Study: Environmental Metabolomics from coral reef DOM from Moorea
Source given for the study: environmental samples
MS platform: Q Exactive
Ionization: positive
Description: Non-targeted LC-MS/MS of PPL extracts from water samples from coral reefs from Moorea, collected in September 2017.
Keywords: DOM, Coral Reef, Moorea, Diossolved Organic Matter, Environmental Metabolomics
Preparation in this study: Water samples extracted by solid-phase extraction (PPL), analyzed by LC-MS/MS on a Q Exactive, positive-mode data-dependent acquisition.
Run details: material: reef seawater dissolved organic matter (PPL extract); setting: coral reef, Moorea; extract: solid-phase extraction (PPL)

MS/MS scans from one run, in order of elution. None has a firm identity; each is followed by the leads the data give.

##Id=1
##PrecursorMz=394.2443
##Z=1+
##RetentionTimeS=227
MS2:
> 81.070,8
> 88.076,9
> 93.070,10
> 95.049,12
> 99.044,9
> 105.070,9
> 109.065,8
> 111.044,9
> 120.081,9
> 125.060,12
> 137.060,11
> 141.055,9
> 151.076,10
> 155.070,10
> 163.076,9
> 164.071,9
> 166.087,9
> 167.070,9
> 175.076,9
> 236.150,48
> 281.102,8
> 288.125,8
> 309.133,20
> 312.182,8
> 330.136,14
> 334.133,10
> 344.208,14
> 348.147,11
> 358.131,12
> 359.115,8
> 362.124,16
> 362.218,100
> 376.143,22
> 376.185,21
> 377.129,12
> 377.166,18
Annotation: Tentative composition C18H36NO8+. A better scan would help confirm this. Confidence 0.73.
Fragment ions: 81.070 C6H9+ | 88.076 C4H10NO+ | 93.070 C7H9+ | 95.049 C6H7O+ | 99.044 C5H7O2+ | 105.070 C8H9+ | 109.065 C7H9O+ | 111.044 C6H7O2+ | 120.081 C8H10N+ | 125.060 C7H9O2+ | 137.060 C8H9O2+ | 141.055 C7H9O3+ | 151.076 C9H11O2+ | 155.070 C8H11O3+ | 163.076 C10H11O2+ | 164.071 C9H10NO2+ | 166.087 C9H12NO2+ | 167.070 C9H11O3+ | 175.076 C11H11O2+ | 236.150 C10H22NO5+ | 312.182 C16H26NO5+ (loss of C2H10O3) | 344.208 C17H30NO6+ (loss of CH6O2) | 362.218 C17H32NO7+ (loss of CH4O)

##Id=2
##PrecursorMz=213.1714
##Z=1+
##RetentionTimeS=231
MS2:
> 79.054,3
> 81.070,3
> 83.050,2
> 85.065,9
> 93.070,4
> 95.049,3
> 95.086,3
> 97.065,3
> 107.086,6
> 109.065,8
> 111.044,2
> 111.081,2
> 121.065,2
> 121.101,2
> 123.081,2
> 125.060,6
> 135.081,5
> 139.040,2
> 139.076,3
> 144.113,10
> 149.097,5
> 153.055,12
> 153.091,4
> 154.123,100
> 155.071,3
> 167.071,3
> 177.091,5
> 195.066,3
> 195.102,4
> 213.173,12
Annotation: Small ions: 154.123 C9H16NO+, 144.113 C6H14N3O+. Ranked ion formulas (unconfirmed): C10H21N4O+ (55% of fragment height). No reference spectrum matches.

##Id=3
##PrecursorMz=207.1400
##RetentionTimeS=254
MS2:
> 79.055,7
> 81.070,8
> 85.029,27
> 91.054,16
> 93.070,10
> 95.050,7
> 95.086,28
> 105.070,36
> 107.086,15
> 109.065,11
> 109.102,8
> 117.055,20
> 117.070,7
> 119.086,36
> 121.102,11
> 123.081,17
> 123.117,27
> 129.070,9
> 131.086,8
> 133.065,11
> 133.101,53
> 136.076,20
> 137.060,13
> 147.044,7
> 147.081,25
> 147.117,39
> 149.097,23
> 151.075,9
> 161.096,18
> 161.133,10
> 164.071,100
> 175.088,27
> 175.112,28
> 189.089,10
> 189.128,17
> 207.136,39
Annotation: Small ions: 161.133 C12H17+, 149.097 C10H13O+, 147.117 C11H15+, 133.101 C10H13+, 131.086 C10H11+, 123.117 C9H15+, 123.081 C8H11O+, 121.102 C9H13+, 119.086 C9H11+, 117.070 C9H9+, 109.102 C8H13+, 109.065 C7H9O+, 107.086 C8H11+, 105.070 C8H9+, 95.086 C7H11+, 95.050 C6H7O+, 93.070 C7H9+, 91.054 C7H7+, 85.029 C4H5O2+, 81.070 C6H9+, 79.055 C6H7+. Formula: undetermined. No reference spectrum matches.

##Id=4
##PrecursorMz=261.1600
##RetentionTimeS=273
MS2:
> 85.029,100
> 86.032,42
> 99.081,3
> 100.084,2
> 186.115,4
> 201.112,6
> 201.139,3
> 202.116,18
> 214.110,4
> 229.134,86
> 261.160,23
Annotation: Tentative composition C15H21N2O2+. Confidence 0.63.
Fragment ions: 85.029 C4H5O2+ | 229.134 C14H17N2O+ (loss of CH4O) | 261.160 C15H21N2O2+ precursor

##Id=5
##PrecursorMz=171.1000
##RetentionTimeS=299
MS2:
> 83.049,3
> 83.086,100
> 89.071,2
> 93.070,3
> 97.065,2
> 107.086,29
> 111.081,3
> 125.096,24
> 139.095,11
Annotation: Likely formula C9H14O3 ([M+H]+, ion C9H15O3+). Confidence 0.76.
Fragment ions: 83.086 C6H11+ (loss of C3H4O3) | 107.086 C8H11+ (loss of CH2O2 + H2O) | 125.096 C8H13O+ (loss of CH2O2)

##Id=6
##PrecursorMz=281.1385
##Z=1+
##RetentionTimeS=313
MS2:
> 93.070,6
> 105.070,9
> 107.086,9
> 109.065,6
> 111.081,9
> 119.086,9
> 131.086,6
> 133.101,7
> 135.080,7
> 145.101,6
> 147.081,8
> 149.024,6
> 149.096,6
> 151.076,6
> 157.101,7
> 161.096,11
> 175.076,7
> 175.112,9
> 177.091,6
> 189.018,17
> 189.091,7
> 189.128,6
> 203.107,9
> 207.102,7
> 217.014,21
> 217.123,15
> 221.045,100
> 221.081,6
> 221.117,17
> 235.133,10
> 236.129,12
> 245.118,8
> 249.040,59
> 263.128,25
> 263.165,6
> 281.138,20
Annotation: The ion is C15H21O5+. Some main peaks are unassigned, so the spectrum may be mixed.

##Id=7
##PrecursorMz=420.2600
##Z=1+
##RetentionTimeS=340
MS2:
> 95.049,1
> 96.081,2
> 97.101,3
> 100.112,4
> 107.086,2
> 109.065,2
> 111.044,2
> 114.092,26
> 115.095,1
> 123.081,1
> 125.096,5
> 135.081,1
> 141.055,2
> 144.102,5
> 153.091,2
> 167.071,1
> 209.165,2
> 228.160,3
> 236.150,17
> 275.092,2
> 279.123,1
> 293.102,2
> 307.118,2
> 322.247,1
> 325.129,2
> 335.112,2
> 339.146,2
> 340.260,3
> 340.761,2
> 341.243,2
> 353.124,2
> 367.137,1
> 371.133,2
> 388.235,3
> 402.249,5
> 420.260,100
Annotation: Tentative composition C20H38NO8+. This spectrum alone may not be enough to confirm it. Confidence 0.67.
Fragment ions: 95.049 C6H7O+ | 97.101 C7H13+ | 107.086 C8H11+ | 109.065 C7H9O+ | 111.044 C6H7O2+ | 123.081 C8H11O+ | 125.096 C8H13O+ | 135.081 C9H11O+ | 141.055 C7H9O3+ | 153.091 C9H13O2+ | 167.071 C9H11O3+ | 228.160 C12H22NO3+ | 236.150 C10H22NO5+ | 388.235 C19H34NO7+ (loss of CH4O) | 402.249 C20H36NO7+ (loss of H2O) | 420.260 C20H38NO8+ precursor

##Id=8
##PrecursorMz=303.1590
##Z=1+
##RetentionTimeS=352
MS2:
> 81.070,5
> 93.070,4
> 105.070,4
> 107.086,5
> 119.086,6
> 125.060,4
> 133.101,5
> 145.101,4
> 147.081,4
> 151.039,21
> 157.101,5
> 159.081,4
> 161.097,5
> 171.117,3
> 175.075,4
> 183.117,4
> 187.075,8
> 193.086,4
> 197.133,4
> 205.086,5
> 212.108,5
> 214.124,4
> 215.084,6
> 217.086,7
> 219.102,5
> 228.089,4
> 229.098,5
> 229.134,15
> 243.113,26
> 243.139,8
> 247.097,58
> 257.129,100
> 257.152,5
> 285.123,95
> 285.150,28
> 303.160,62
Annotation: The ion is C18H23O4+. Some main peaks are unassigned, so the spectrum may be mixed.

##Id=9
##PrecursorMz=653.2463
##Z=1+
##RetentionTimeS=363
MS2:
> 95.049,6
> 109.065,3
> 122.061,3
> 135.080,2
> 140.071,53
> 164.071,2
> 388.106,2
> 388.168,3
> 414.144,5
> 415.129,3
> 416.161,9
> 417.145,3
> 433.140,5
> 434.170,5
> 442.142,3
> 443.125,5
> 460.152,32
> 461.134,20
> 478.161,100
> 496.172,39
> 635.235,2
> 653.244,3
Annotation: Small ions: 140.071 C7H10NO2+, 95.049 C6H7O+. Formula: undetermined. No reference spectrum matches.

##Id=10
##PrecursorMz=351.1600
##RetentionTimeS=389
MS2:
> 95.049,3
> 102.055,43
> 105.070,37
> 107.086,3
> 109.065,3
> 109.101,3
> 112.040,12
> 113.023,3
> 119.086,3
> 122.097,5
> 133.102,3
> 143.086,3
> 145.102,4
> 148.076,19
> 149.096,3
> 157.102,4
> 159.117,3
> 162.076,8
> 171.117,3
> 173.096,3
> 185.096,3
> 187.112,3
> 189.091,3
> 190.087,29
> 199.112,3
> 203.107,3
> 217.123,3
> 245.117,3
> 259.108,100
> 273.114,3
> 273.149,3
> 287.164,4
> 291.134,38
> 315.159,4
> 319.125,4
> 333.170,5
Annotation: Small ions: 122.097 C8H12N+, 112.040 C5H6NO2+, 105.070 C8H9+, 102.055 C4H8NO2+. Formula: undetermined. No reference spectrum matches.

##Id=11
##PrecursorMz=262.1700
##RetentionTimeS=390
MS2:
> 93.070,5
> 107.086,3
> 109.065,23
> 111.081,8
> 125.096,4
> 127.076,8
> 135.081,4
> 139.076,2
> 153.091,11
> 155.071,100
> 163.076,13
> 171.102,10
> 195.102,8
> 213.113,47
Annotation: Small ions: 111.081 C7H11O+. Formula: undetermined. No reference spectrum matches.

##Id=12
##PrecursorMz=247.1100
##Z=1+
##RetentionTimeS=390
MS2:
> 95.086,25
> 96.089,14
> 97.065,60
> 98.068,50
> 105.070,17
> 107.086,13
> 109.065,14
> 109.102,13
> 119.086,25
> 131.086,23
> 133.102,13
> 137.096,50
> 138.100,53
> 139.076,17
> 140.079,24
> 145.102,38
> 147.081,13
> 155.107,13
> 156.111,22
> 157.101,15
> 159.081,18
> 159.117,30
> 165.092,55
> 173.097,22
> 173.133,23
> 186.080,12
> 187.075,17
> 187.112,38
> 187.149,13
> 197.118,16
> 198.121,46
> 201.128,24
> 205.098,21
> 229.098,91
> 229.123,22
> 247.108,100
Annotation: Small ions: 159.117 C12H15+, 157.101 C12H13+, 155.107 C9H15O2+, 145.102 C11H13+, 137.096 C9H13O+, 133.102 C10H13+, 131.086 C10H11+, 119.086 C9H11+, 109.102 C8H13+, 109.065 C7H9O+, 107.086 C8H11+, 105.070 C8H9+, 97.065 C6H9O+, 95.086 C7H11+. Formula: undetermined. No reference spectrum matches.

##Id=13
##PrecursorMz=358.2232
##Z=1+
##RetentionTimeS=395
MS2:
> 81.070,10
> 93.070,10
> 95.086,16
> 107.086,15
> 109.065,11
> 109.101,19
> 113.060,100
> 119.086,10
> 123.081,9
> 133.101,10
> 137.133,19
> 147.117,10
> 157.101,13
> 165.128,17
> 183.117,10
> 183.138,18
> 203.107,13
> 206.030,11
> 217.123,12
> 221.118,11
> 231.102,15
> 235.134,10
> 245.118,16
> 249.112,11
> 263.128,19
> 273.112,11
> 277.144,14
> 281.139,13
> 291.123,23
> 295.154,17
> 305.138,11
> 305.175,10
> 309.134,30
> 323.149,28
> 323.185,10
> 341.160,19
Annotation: Tentative composition C18H32NO6+. Another ion of the same compound would help confirm this. Confidence 0.90.
Fragment ions: 81.070 C6H9+ | 93.070 C7H9+ | 95.086 C7H11+ | 107.086 C8H11+ | 109.065 C7H9O+ | 109.101 C8H13+ | 113.060 C6H9O2+ | 119.086 C9H11+ | 123.081 C8H11O+ | 133.101 C10H13+ | 137.133 C10H17+ | 147.117 C11H15+ | 157.101 C12H13+ | 165.128 C11H17O+ | 183.117 C14H15+ | 183.138 C11H19O2+ | 245.118 C15H17O3+ | 263.128 C15H19O4+ (loss of C3H13NO2) | 277.144 C16H21O4+ (loss of C2H11NO2) | 281.139 C15H21O5+ (loss of C3H11NO) | 295.154 C16H23O5+ (loss of C2H9NO) | 305.175 C18H25O4+ (loss of 2 H2O + NH3) | 323.185 C18H27O5+ (loss of H2O + NH3)

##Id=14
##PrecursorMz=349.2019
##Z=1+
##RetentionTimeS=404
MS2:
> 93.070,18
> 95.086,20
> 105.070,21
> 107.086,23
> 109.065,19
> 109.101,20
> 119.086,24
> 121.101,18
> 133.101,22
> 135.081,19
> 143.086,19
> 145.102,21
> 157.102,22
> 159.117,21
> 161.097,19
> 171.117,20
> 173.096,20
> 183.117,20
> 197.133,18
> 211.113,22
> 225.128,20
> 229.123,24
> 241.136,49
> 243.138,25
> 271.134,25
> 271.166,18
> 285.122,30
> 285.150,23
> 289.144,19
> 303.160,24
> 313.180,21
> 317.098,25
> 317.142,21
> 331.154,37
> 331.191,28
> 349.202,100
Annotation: Likely formula C20H28O5 ([M+H]+, ion C20H29O5+). Confidence 0.70.
Fragment ions: 93.070 C7H9+ | 95.086 C7H11+ | 105.070 C8H9+ | 107.086 C8H11+ | 109.065 C7H9O+ | 109.101 C8H13+ | 119.086 C9H11+ | 121.101 C9H13+ | 133.101 C10H13+ | 135.081 C9H11O+ | 143.086 C11H11+ | 145.102 C11H13+ | 157.102 C12H13+ | 159.117 C12H15+ | 161.097 C11H13O+ | 171.117 C13H15+ | 173.096 C12H13O+ | 183.117 C14H15+ | 197.133 C15H17+ | 229.123 C15H17O2+ | 243.138 C16H19O2+ | 271.134 C17H19O3+ (loss of C3H10O2) | 285.150 C18H21O3+ (loss of C2H8O2) | 289.144 C17H21O4+ (loss of C3H8O) | 303.160 C18H23O4+ (loss of C2H6O) | 313.180 C20H25O3+ (loss of 2 H2O) | 331.191 C20H27O4+ (loss of H2O) | 349.202 C20H29O5+ precursor

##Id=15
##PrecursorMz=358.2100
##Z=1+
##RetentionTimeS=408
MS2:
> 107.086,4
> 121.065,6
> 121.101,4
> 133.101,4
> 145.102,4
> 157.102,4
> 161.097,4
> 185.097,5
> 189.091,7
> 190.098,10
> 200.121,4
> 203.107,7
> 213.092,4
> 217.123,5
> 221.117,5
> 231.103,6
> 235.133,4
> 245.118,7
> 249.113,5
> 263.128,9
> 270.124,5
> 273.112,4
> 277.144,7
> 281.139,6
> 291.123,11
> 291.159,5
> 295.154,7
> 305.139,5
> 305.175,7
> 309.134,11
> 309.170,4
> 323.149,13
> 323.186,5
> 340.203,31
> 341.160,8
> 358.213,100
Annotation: Small ions: 157.102 C12H13+, 145.102 C11H13+, 133.101 C10H13+, 121.101 C9H13+, 121.065 C8H9O+, 107.086 C8H11+. Formula: undetermined. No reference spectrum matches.
